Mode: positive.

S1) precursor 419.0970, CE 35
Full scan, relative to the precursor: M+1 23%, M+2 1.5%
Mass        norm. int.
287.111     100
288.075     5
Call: Composition C20H19O10+; not identified further. This scan alone may not settle the call. Some main peaks are unassigned, so the spectrum may be mixed. Retention time: 42.1 min.

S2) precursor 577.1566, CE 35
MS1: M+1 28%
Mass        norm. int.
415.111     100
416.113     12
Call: Ion formula probably C27H29O14+. This ion alone may not settle the call. Retention time: 44.5 min.

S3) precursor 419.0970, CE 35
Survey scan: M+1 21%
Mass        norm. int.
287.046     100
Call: Composition C20H19O10+; not identified further. This scan alone may not settle the call. Some main peaks are unassigned, so the spectrum may be mixed. Retention time: 42.1 min.

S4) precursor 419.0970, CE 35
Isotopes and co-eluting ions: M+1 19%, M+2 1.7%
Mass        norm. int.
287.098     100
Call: Composition C20H19O10+; not identified further. This scan alone may not settle the call. Some main peaks are unassigned, so the spectrum may be mixed. Retention time: 42.1 min.

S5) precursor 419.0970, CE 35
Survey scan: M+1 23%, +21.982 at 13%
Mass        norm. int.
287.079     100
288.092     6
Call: Composition C20H19O10+; not identified further. This scan alone may not settle the call. (p = 0.96). Retention time: 42.2 min.
Assigned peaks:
  287.079 C12H15O8+ loss of C8H4O2

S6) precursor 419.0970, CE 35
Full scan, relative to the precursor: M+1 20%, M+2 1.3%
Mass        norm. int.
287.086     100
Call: Composition C20H19O10+; not identified further. This scan alone may not settle the call. Some main peaks are unassigned, so the spectrum may be mixed. Retention time: 42.1 min.

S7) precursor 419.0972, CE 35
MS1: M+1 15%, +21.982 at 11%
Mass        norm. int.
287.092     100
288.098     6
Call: Composition C20H19O10+; not identified further. This scan alone may not settle the call. (p = 0.96). Retention time: 42.2 min.
Assigned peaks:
  287.092 C16H15O5+ loss of C4H4O5

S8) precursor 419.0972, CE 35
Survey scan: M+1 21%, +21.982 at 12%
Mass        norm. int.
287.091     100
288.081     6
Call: Composition C20H19O10+; not identified further. This scan alone may not settle the call. (p = 0.96). Retention time: 42.1 min.
Assigned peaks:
  287.091 C16H15O5+ loss of C4H4O5

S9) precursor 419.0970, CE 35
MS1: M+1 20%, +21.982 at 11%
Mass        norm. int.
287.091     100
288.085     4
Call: Composition C20H19O10+; not identified further. This scan alone may not settle the call. (p = 0.96). Retention time: 42.1 min.
Assigned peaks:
  287.091 C16H15O5+ loss of C4H4O5

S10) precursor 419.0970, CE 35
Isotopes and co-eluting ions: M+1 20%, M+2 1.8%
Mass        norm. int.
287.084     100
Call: Composition C20H19O10+; not identified further. This scan alone may not settle the call. Some main peaks are unassigned, so the spectrum may be mixed. Retention time: 42.0 min.

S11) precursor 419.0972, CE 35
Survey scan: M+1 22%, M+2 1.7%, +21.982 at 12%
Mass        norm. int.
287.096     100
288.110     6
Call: Composition C20H19O10+; not identified further. This scan alone may not settle the call. Some main peaks are unassigned, so the spectrum may be mixed. Retention time: 42.1 min.

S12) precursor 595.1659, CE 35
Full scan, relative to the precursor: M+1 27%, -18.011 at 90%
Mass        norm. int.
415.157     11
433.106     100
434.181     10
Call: Ion formula probably C27H31O15+. This scan alone may not settle the call. Some main peaks are unassigned, so the spectrum may be mixed. Retention time: 44.5 min.

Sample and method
Listed for the study as a whole: Lotus japonicus, blank sample
Mass spectrometer: LTQ-FT (Thermo Fisher Scientific)
Sample metadata: tissue: flower; ecotype: MG-20; organism: Lotus japonicus
Dataset: Lotus japonicus flower metabolite analysis
